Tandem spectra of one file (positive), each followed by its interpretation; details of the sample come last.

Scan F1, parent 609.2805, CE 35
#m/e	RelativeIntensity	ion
195.0427	0.15	C13H7O2+
236.2266	0.07
365.2141	0.13
368.1810	0.11
397.1887	1.00
436.1949	0.13	C22H30NO8+
448.1953	0.98	C23H30NO8+
577.2861	0.23
Call: [M+H]+ of C33H40N2O9; best candidate, uncertain: Reserpine, COC(=O)C1C2CC3c4[nH]c5cc(OC)ccc5c4CCN3CC2CC(OC(=O)c2cc(OC)c(OC)c(OC)c2)C1OC. A better scan would help confirm this. (p = 0.51). Observed at 5.0 min.
Chance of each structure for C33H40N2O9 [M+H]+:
Reserpine, COC(=O)C1C2CC3c4[nH]c5cc(OC)ccc5c4CCN3CC2CC(OC(=O)c2cc(OC)c(OC)c(OC)c2)C1OC, p=0.51
Methoserpidine, COC(=O)C1C2CC3c4[nH]c5ccc(OC)cc5c4CCN3CC2CC(OC(=O)c2cc(OC)c(OC)c(OC)c2)C1OC, p=0.11
not listed, p=0.38

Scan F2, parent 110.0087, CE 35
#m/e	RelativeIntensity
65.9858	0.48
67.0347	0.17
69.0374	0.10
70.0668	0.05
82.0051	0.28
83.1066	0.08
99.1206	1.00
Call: Reads as inorganic or metal-containing ion. A better scan would help confirm this. (p = 0.78). Observed at 5.1 min.

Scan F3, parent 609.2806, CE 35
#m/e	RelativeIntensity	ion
195.1758	0.14	C13H23O+
224.1078	0.03
236.2305	0.08
365.2857	0.13	C26H37O+
368.2159	0.11
396.3838	0.08
397.2957	0.97
434.1417	0.03
436.1550	0.14
448.2067	1.00
577.2711	0.24
Call: [M+H]+ of C33H40N2O9; best candidate, uncertain: Reserpine, COC(=O)C1C2CC3c4[nH]c5cc(OC)ccc5c4CCN3CC2CC(OC(=O)c2cc(OC)c(OC)c(OC)c2)C1OC. A better scan would help confirm this. (p = 0.51). Observed at 5.1 min.
Chance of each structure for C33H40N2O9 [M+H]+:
Reserpine, COC(=O)C1C2CC3c4[nH]c5cc(OC)ccc5c4CCN3CC2CC(OC(=O)c2cc(OC)c(OC)c(OC)c2)C1OC, p=0.51
Methoserpidine, COC(=O)C1C2CC3c4[nH]c5ccc(OC)cc5c4CCN3CC2CC(OC(=O)c2cc(OC)c(OC)c(OC)c2)C1OC, p=0.18
not listed, p=0.31

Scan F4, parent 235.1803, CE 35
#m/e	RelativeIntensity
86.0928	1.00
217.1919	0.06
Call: Best ion formula, uncertain: C14H23N2O+. Much of the strong signal is not assigned to this ion. Observed at 5.1 min.

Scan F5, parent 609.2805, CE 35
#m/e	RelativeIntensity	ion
195.1239	0.19	C8H19O5+
236.1708	0.09
365.1735	0.12
366.2608	0.05
368.2065	0.10	C19H30NO6+
395.2476	0.16	C28H31N2+
397.1963	1.00
398.2687	0.24	C25H36NO3+
436.0852	0.12
448.2320	0.93	C24H34NO7+
449.2086	0.20
577.2860	0.24
578.2407	0.07	C32H36NO9+ loss of CH5N
592.2996	0.03
Call: [M+H]+ of C33H40N2O9; best candidate, uncertain: Reserpine, COC(=O)C1C2CC3c4[nH]c5cc(OC)ccc5c4CCN3CC2CC(OC(=O)c2cc(OC)c(OC)c(OC)c2)C1OC. A better scan would help confirm this. (p = 0.51). Observed at 5.1 min.
Chance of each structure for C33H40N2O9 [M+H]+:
Reserpine, COC(=O)C1C2CC3c4[nH]c5cc(OC)ccc5c4CCN3CC2CC(OC(=O)c2cc(OC)c(OC)c(OC)c2)C1OC, p=0.51
Methoserpidine, COC(=O)C1C2CC3c4[nH]c5ccc(OC)cc5c4CCN3CC2CC(OC(=O)c2cc(OC)c(OC)c(OC)c2)C1OC, p=0.11
not listed, p=0.38

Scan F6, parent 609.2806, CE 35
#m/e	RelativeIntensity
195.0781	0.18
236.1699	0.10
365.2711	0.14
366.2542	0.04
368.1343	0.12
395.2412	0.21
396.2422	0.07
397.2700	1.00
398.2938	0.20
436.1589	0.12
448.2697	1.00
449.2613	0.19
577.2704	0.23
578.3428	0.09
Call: Best ion formula, uncertain: C33H41N2O9+. A better scan would help confirm this. Observed at 5.1 min.

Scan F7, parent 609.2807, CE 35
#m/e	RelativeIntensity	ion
195.0861	0.20	C7H15O6+
236.2110	0.08
365.2050	0.15	C19H29N2O5+
366.2718	0.04
368.2996	0.11
395.2016	0.20
396.3823	0.07
397.2999	0.95
398.2723	0.23
436.1016	0.13	C23H18NO8+
448.1810	1.00
449.2879	0.24
577.3080	0.22
578.2958	0.07
Call: [M+H]+ of C33H40N2O9; best candidate, uncertain: Reserpine, COC(=O)C1C2CC3c4[nH]c5cc(OC)ccc5c4CCN3CC2CC(OC(=O)c2cc(OC)c(OC)c(OC)c2)C1OC. A better scan would help confirm this. (p = 0.52). Observed at 5.2 min.
Chance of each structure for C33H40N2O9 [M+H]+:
Reserpine, COC(=O)C1C2CC3c4[nH]c5cc(OC)ccc5c4CCN3CC2CC(OC(=O)c2cc(OC)c(OC)c(OC)c2)C1OC, p=0.52
Methoserpidine, COC(=O)C1C2CC3c4[nH]c5ccc(OC)cc5c4CCN3CC2CC(OC(=O)c2cc(OC)c(OC)c(OC)c2)C1OC, p=0.17
not listed, p=0.31

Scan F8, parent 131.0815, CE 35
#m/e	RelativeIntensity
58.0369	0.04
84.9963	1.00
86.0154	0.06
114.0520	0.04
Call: Ion formula C5H11N2O2+; adduct and structure open. A better scan would help confirm this. Much of the strong signal is not assigned to this ion. Observed at 5.2 min.

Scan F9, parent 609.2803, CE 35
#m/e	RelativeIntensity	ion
195.1825	0.15
236.1915	0.06
365.2103	0.16
368.2048	0.11	C19H30NO6+
397.1809	1.00	C27H25O3+
434.2352	0.03
436.1886	0.14
448.2266	0.94	C31H30NO2+
577.2845	0.25
Call: Likely Reserpine, COC(=O)C1C2CC3c4[nH]c5cc(OC)ccc5c4CCN3CC2CC(OC(=O)c2cc(OC)c(OC)c(OC)c2)C1OC or a close isomer (C33H40N2O9, [M+H]+). A better scan would help confirm this. (p = 0.78). Observed at 5.2 min.
Chance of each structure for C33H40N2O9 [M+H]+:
Reserpine, COC(=O)C1C2CC3c4[nH]c5cc(OC)ccc5c4CCN3CC2CC(OC(=O)c2cc(OC)c(OC)c(OC)c2)C1OC, p=0.45
Methoserpidine, COC(=O)C1C2CC3c4[nH]c5ccc(OC)cc5c4CCN3CC2CC(OC(=O)c2cc(OC)c(OC)c(OC)c2)C1OC, p=0.17
not listed, p=0.38

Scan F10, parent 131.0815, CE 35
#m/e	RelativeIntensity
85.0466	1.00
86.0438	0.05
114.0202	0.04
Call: Ion formula C5H11N2O2+; adduct and structure open. A better scan would help confirm this. Much of the strong signal is not assigned to this ion. Observed at 5.2 min.

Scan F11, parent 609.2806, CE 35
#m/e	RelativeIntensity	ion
195.1026	0.17	C11H15O3+
224.2249	0.03
236.2135	0.08
365.1982	0.16
368.1540	0.11
395.1540	0.03
397.2766	1.00
436.1775	0.14	C25H26NO6+
448.2180	0.94
577.2989	0.25
Call: [M+H]+ of C33H40N2O9; best candidate, uncertain: Reserpine, COC(=O)C1C2CC3c4[nH]c5cc(OC)ccc5c4CCN3CC2CC(OC(=O)c2cc(OC)c(OC)c(OC)c2)C1OC. A better scan would help confirm this. (p = 0.58). Observed at 5.2 min.
Chance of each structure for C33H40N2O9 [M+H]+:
Reserpine, COC(=O)C1C2CC3c4[nH]c5cc(OC)ccc5c4CCN3CC2CC(OC(=O)c2cc(OC)c(OC)c(OC)c2)C1OC, p=0.58
Methoserpidine, COC(=O)C1C2CC3c4[nH]c5ccc(OC)cc5c4CCN3CC2CC(OC(=O)c2cc(OC)c(OC)c(OC)c2)C1OC, p=0.04
not listed, p=0.38

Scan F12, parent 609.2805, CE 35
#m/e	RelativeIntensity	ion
195.1739	0.15	C13H23O+
236.2285	0.08
365.2802	0.13
368.2288	0.14
396.4013	0.09
397.2612	0.96
436.2130	0.15	C26H30NO5+
448.2242	1.00
577.2490	0.26	C32H37N2O8+ loss of CH4O
591.4057	0.03
Call: [M+H]+ of C33H40N2O9; best candidate, uncertain: Reserpine, COC(=O)C1C2CC3c4[nH]c5cc(OC)ccc5c4CCN3CC2CC(OC(=O)c2cc(OC)c(OC)c(OC)c2)C1OC. A better scan would help confirm this. (p = 0.57). Observed at 5.2 min.
Chance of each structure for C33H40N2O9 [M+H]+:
Reserpine, COC(=O)C1C2CC3c4[nH]c5cc(OC)ccc5c4CCN3CC2CC(OC(=O)c2cc(OC)c(OC)c(OC)c2)C1OC, p=0.57
Methoserpidine, COC(=O)C1C2CC3c4[nH]c5ccc(OC)cc5c4CCN3CC2CC(OC(=O)c2cc(OC)c(OC)c(OC)c2)C1OC, p=0.04
not listed, p=0.39

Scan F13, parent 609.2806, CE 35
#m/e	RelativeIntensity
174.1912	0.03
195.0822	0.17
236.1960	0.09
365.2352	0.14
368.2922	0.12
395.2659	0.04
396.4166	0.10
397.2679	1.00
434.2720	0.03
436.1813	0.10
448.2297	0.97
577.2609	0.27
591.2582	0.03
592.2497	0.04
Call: Best ion formula, uncertain: C33H41N2O9+. A better scan would help confirm this. Observed at 5.3 min.

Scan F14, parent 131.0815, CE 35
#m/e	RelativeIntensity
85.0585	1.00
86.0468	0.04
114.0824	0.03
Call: Best ion formula, uncertain: C5H11N2O2+. A better scan would help confirm this. Much of the strong signal is not assigned to this ion. Observed at 5.3 min.

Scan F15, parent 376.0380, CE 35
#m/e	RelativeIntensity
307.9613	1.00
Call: Reads as inorganic or metal-containing ion. (p = 0.65). Observed at 5.3 min.

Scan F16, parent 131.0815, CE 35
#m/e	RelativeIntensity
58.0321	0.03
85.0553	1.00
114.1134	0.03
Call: Best ion formula, uncertain: C5H11N2O2+. A better scan would help confirm this. Much of the strong signal is not assigned to this ion. Observed at 5.3 min.

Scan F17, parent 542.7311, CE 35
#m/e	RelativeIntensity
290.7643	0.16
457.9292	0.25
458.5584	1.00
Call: Reads as inorganic or metal-containing ion. (p = 0.65). Observed at 5.5 min.

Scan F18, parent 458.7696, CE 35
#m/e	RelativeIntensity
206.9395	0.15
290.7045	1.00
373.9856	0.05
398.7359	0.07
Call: Reads as inorganic or metal-containing ion. (p = 0.65). Observed at 5.5 min.

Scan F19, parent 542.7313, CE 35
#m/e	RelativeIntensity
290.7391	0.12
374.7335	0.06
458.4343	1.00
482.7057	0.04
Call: Reads as inorganic or metal-containing ion. A better scan would help confirm this. (p = 0.78). Observed at 5.5 min.

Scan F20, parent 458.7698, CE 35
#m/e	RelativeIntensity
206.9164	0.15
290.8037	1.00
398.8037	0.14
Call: Reads as inorganic or metal-containing ion. (p = 0.65). Observed at 5.5 min.

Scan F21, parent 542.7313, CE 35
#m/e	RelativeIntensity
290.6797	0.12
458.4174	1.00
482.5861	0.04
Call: Reads as inorganic or metal-containing ion. A better scan would help confirm this. (p = 0.78). Observed at 5.5 min.

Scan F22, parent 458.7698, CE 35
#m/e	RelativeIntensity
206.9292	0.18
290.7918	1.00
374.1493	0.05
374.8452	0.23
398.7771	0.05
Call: Reads as inorganic or metal-containing ion. (p = 0.65). Observed at 5.5 min.

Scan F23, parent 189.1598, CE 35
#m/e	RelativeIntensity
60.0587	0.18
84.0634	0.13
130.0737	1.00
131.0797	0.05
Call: Best ion formula, uncertain: C9H21N2O2+. A better scan would help confirm this. Observed at 5.6 min.

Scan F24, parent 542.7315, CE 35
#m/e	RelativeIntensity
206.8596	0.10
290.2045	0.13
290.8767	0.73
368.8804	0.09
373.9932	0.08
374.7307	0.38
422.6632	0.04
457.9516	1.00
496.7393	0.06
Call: Reads as inorganic or metal-containing ion. (p = 0.65). Observed at 5.6 min.

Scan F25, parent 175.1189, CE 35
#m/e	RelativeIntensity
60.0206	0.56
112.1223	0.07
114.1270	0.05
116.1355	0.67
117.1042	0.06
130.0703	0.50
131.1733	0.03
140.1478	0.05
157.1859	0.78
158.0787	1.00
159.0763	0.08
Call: Best ion formula, uncertain: C6H15N4O2+. A better scan would help confirm this. Much of the strong signal is not assigned to this ion. Observed at 5.6 min.

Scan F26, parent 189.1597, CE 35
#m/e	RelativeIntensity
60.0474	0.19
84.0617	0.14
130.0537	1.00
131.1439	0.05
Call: Best ion formula, uncertain: C9H21N2O2+. A better scan would help confirm this. Much of the strong signal is not assigned to this ion. Observed at 5.6 min.

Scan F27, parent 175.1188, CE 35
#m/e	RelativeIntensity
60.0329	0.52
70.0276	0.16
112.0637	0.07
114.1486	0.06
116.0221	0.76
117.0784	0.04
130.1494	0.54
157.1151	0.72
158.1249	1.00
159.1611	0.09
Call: Best ion formula, uncertain: C6H15N4O2+. A better scan would help confirm this. Much of the strong signal is not assigned to this ion. Observed at 5.6 min.

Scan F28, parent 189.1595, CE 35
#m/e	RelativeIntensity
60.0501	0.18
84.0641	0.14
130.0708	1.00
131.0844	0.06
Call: Best ion formula, uncertain: C9H21N2O2+. A better scan would help confirm this. Much of the strong signal is not assigned to this ion. Observed at 5.6 min.

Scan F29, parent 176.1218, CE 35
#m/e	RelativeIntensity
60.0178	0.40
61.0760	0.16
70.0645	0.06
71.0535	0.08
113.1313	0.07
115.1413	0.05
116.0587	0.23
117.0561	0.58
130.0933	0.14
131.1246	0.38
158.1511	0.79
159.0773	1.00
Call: Best ion formula, uncertain: C6H15N4O2+. The selected precursor is its M+1 isotope peak. Observed at 5.6 min.

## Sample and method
Organism listed for the study: Cucurbita maxima
Instrument: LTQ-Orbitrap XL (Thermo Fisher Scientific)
Sample metadata: isolate: KDRI2022_SE67_CM0001; organism: Cucurbita maxima; tissue: fruit; treatment: raw
Title: LC-MS analysis of boiled squash
